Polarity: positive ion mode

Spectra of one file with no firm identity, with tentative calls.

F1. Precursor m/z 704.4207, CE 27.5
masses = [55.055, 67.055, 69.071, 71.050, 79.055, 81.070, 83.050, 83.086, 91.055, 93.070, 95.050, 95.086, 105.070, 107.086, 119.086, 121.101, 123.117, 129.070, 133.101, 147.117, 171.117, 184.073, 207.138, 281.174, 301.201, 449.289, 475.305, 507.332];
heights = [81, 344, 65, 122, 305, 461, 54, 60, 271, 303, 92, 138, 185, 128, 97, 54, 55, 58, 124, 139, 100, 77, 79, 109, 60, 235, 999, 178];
ion = ["C4H7+", "C5H7+", "C5H9+", "C4H7O+", "C6H7+", "C6H9+", "C5H7O+", "C6H11+", "C7H7+", "C7H9+", "C6H7O+", "C7H11+", "C8H9+", "C8H11+", "C9H11+", "C9H13+", "C9H15+", "C10H9+", "C10H13+", "C11H15+", "C13H15+", "", "C13H19O2+", "C16H25O4+", "C16H29O5+", "C26H41O6+", "", "C29H47O7+ loss of C6H15NO6"]
Identity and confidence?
Composition C35H62NO13+; not identified further. Confidence 0.93.

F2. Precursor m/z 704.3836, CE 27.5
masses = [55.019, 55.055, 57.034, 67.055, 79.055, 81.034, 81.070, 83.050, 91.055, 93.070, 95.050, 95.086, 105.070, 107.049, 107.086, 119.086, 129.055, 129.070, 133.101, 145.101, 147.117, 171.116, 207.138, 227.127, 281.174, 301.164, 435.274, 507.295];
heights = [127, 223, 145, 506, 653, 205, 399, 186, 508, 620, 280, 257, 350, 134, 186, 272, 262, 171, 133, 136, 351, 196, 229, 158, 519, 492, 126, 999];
ion = ["C3H3O+", "C4H7+", "C3H5O+", "C5H7+", "C6H7+", "C5H5O+", "C6H9+", "C5H7O+", "C7H7+", "C7H9+", "C6H7O+", "C7H11+", "C8H9+", "C7H7O+", "C8H11+", "C9H11+", "C6H9O3+", "C10H9+", "C10H13+", "C11H13+", "C11H15+", "C13H15+", "C13H19O2+", "C12H19O4+", "C16H25O4+", "C15H25O6+", "C25H39O6+", "C28H43O8+ loss of C6H15NO6"]
Which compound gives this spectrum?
C34H58NO14+; most likely C34H54O14 as [M+NH4]+. No structure assigned. Confidence 0.84.

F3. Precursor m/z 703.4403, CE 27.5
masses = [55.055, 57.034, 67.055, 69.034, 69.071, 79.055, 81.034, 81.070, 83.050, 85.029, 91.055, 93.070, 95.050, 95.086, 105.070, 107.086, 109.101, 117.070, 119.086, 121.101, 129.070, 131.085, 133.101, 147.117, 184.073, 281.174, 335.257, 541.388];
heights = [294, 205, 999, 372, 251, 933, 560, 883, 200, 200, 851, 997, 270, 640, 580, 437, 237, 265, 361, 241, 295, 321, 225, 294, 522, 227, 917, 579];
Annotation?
Neutral losses: C6H10O5 to 541.388. Fragments with one fitting formula: 147.117 C11H15+, 133.101 C10H13+, 131.085 C10H11+, 129.070 C10H9+, 121.101 C9H13+, 119.086 C9H11+, 117.070 C9H9+, 109.101 C8H13+, 107.086 C8H11+, 105.070 C8H9+, 95.086 C7H11+, 95.050 C6H7O+, 93.070 C7H9+, 91.055 C7H7+, 85.029 C4H5O2+, 83.050 C5H7O+, 81.070 C6H9+, 81.034 C5H5O+, 79.055 C6H7+, 69.071 C5H9+, 69.034 C4H5O+, 67.055 C5H7+. Formula: undetermined. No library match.

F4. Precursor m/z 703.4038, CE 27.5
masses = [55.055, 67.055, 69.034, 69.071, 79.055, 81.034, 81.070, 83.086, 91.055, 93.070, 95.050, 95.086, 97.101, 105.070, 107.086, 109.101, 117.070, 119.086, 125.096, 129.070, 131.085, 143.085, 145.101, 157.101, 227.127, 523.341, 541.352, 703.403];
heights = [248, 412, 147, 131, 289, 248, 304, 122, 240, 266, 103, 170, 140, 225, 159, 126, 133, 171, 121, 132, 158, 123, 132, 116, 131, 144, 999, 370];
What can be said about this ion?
Neutral losses: C6H10O5 to 541.352, C6H12O6 to 523.341. Ranked ion formulas (unconfirmed): C39H59O11+ (score 0.76, explains 95%). Top candidate: [M+H]+ of C39H58O11. If C39H59O11+: fragments: 541.352 C33H49O6+, 523.341 C33H47O5+, 227.127 C12H19O4+, 157.101 C12H13+, 145.101 C11H13+, 143.085 C11H11+, 131.085 C10H11+, 129.070 C10H9+, 125.096 C8H13O+, 119.086 C9H11+, 117.070 C9H9+, 109.101 C8H13+, 107.086 C8H11+, 105.070 C8H9+, 97.101 C7H13+, 95.086 C7H11+, 95.050 C6H7O+, 93.070 C7H9+, 91.055 C7H7+, 83.086 C6H11+, 81.070 C6H9+, 81.034 C5H5O+, 79.055 C6H7+, 69.071 C5H9+, 69.034 C4H5O+, 67.055 C5H7+, 55.055 C4H7+. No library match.

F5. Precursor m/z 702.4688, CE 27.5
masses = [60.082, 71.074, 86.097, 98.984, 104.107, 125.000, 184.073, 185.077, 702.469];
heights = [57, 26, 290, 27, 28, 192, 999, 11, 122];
ion = ["C3H10N+", "", "C5H12N+", "", "", "C2H6O4P+", "C5H15NO4P+", "", "C37H69NO9P+ precursor"]
What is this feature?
Best ion formula, uncertain: C37H69NO9P+.

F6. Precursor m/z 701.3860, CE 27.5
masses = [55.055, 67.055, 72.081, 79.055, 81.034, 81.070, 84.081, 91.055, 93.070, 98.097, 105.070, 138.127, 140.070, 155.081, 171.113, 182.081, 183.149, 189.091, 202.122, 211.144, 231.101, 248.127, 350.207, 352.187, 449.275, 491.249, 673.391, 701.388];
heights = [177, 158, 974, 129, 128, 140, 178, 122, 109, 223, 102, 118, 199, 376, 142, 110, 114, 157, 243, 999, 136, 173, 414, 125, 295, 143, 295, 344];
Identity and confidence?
Neutral losses: CO to 673.391. Fragments with one fitting formula: 171.113 C8H15N2O2+, 138.127 C9H16N+, 105.070 C8H9+, 98.097 C6H12N+, 93.070 C7H9+, 91.055 C7H7+, 84.081 C5H10N+, 81.070 C6H9+, 81.034 C5H5O+, 79.055 C6H7+, 72.081 C4H10N+, 67.055 C5H7+. Ranked ion formulas (unconfirmed): C41H51F2N4O4+ (score 0.40, explains 96%). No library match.

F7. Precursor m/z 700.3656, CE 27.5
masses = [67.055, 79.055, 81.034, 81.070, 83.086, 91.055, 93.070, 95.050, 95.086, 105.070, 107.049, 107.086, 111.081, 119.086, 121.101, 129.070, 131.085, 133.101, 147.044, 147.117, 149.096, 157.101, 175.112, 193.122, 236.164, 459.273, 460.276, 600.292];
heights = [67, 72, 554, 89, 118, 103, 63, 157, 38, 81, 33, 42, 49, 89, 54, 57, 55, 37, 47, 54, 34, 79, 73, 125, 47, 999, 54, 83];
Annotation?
Fragments with one fitting formula: 157.101 C12H13+, 147.117 C11H15+, 131.085 C10H11+, 129.070 C10H9+, 121.101 C9H13+, 119.086 C9H11+, 105.070 C8H9+, 95.050 C6H7O+, 93.070 C7H9+, 91.055 C7H7+, 83.086 C6H11+, 81.070 C6H9+, 81.034 C5H5O+, 79.055 C6H7+, 67.055 C5H7+. Ranked ion formulas (unconfirmed): C31H59NO14P+ (score 0.31, explains 100%). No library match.

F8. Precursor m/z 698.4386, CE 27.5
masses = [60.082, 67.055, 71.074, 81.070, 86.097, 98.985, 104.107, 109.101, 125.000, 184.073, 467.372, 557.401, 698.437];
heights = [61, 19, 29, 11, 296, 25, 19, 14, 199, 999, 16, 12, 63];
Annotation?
Ranked ion formulas (unconfirmed): C37H65NO9P+ (score 0.65, explains 87%). Top candidate: [M+H]+ of C37H64NO9P. If C37H65NO9P+: fragments: 184.073 C5H15NO4P+, 125.000 C2H6O4P+, 86.097 C5H12N+, 60.082 C3H10N+. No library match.
